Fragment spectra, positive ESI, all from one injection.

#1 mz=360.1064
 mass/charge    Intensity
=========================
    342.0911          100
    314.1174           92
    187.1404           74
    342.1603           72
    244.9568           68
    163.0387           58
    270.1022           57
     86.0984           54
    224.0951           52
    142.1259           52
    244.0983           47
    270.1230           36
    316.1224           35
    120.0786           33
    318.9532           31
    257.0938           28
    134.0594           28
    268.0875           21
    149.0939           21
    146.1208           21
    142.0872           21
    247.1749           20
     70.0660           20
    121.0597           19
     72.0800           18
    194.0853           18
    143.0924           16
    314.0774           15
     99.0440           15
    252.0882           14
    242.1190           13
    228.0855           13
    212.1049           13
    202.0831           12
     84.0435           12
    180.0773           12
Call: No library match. No confident formula. Low-mass fragments fit 143.0924 C5H11N4O+, 142.0872 C7H12NO2+, 72.0800 C4H10N+, 70.0660 C4H8N+. Possible markers: 70.0660 (proline immonium). Retention time: 13.8 min.

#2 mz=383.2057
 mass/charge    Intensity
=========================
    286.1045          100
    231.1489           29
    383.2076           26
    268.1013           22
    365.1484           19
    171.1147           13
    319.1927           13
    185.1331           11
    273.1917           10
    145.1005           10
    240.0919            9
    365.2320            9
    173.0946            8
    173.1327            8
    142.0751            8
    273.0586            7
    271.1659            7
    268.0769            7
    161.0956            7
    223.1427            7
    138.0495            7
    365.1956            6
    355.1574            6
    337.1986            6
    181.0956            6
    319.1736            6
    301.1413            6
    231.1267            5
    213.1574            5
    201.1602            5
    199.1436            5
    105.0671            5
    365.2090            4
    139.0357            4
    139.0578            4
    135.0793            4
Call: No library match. No confident formula. Mass differences fit CH2O2 + H2O to 319.1927. Low-mass fragments fit 173.1327 C13H17+. Retention time: 13.9 min.

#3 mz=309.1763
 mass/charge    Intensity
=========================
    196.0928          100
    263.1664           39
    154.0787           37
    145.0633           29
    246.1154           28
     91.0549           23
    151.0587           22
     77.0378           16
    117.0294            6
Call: Ion formula probably C14H26N2NaO4+. A better scan would help confirm this. Retention time: 13.9 min.

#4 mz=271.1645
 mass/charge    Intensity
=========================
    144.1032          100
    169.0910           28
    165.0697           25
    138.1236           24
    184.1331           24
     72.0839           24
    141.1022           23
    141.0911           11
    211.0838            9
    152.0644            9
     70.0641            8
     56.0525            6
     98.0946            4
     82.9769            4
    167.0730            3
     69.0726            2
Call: Ion C13H23N2O4+, likely [M+H]+ of C13H22N2O4; structure open. A better scan would help confirm this. Retention time: 13.9 min.
Fragment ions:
  141.0911: C8H13O2+
  141.1022: C7H13N2O+
  144.1032: C7H14NO2+
  184.1331: C10H18NO2+ (C3H5NO2 lost)

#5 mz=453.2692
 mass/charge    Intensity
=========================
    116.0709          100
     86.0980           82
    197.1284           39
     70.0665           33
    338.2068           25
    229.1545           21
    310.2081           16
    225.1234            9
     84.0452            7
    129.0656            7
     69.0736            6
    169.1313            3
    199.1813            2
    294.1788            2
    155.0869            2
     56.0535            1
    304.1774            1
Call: Ion C22H37N4O6+, likely [M+H]+ of C22H36N4O6; structure open. Retention time: 14.0 min.
Fragment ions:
  84.0452: C4H6NO+
  116.0709: C5H10NO2+
  129.0656: C5H9N2O2+
  197.1284: C10H17N2O2+
  225.1234: C11H17N2O3+
  229.1545: C11H21N2O3+
  338.2068: C17H28N3O4+

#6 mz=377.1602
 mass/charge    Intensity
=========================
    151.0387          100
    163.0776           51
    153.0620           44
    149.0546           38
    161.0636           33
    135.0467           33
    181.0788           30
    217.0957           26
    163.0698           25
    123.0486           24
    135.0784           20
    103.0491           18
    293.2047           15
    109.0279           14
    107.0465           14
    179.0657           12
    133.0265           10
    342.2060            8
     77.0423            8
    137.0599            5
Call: Ion formula probably C20H25O7+. A better scan would help confirm this. Much of the strong signal is not assigned to this ion. Retention time: 14.0 min.

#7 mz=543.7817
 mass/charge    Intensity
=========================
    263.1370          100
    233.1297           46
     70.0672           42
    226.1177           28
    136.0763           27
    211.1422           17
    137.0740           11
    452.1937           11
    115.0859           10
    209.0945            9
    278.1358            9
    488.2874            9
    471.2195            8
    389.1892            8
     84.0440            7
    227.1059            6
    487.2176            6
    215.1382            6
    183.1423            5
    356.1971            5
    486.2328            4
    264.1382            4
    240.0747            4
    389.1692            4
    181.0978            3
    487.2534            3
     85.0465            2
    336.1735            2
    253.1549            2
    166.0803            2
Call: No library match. No confident formula. Low-mass fragments fit 136.0763 C8H10NO+, 115.0859 C5H11N2O+, 84.0440 C4H6NO+. Possible markers: 136.0763 (tyrosine immonium). Retention time: 14.0 min.

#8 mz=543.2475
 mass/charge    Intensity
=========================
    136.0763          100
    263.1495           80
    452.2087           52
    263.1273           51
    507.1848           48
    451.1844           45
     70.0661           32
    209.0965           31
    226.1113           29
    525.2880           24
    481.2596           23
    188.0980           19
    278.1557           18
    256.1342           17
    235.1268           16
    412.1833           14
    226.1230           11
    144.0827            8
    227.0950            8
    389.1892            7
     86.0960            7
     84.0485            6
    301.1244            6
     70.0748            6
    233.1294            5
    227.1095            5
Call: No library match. No confident formula. Low-mass fragments fit 86.0960 C5H12N+, 70.0661 C4H8N+. Possible markers: 70.0661 (proline immonium). Retention time: 14.0 min.

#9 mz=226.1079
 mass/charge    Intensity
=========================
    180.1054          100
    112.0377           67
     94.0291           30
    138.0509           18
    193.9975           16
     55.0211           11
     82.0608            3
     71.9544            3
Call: Ion formula probably C11H16NO4+. This spectrum alone may not be enough to confirm it. Retention time: 14.1 min.

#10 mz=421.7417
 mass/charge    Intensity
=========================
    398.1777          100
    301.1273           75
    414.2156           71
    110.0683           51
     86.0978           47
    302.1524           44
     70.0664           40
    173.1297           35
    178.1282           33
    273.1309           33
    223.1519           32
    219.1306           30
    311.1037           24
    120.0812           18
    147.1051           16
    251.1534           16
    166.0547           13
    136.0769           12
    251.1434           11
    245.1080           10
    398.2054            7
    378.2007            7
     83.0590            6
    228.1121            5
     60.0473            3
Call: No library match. No confident formula. Low-mass fragments fit 136.0769 C8H10NO+, 120.0812 C8H10N+. Possible markers: 120.0812 (phenylalanine immonium). Retention time: 14.1 min.

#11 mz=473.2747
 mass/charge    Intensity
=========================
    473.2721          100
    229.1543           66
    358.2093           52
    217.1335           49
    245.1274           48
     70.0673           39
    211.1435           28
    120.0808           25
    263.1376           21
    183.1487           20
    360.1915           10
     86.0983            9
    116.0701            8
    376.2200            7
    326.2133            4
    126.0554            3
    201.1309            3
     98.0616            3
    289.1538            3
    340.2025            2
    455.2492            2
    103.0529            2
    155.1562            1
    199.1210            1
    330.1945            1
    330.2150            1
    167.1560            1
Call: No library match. No confident formula. Low-mass fragments fit 120.0808 C8H10N+, 116.0701 C5H10NO2+. Possible markers: 120.0808 (phenylalanine immonium). Retention time: 14.2 min.

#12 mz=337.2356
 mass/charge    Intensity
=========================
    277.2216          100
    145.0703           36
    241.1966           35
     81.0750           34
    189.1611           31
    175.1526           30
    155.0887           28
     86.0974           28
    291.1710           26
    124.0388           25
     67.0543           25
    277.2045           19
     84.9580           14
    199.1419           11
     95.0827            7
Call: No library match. No confident formula. Low-mass fragments fit 86.0974 C5H12N+, 67.0543 C5H7+. Possible markers: 86.0974 (leucine or isoleucine immonium). Retention time: 14.2 min.

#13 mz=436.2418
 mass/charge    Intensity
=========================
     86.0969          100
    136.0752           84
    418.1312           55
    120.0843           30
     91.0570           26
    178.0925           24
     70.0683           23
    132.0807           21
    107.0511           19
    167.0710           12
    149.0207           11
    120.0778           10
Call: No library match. No confident formula. Low-mass fragments fit 132.0807 C9H10N+, 86.0969 C5H12N+. Possible markers: 86.0969 (leucine or isoleucine immonium). Retention time: 14.2 min.

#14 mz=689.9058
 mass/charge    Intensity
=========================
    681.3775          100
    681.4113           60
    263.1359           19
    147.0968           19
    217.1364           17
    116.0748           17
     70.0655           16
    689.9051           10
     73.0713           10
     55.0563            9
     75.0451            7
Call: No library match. No confident formula. Low-mass fragments fit 75.0451 C3H7O2+, 70.0655 C4H8N+. Possible markers: 70.0655 (proline immonium). Retention time: 14.3 min.

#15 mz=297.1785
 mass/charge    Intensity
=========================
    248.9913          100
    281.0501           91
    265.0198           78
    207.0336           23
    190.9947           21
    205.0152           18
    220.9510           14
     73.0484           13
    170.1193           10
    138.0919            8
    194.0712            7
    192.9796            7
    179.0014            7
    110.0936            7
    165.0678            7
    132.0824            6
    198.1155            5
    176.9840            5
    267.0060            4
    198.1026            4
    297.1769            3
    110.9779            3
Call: Likely siloxane background ion. Retention time: 14.3 min.

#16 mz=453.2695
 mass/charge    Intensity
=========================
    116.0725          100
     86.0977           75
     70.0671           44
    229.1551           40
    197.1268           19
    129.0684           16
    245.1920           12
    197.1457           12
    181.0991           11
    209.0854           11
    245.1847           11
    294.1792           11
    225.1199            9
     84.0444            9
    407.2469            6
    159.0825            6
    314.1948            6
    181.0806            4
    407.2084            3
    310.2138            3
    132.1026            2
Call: The ion is C22H37N4O6+. A better scan would help confirm this. Retention time: 14.3 min.

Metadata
Source given for the study: vinegar
MS platform: Agilent 5977B,  TripleTOF5600
Material: commercial vinegar
Data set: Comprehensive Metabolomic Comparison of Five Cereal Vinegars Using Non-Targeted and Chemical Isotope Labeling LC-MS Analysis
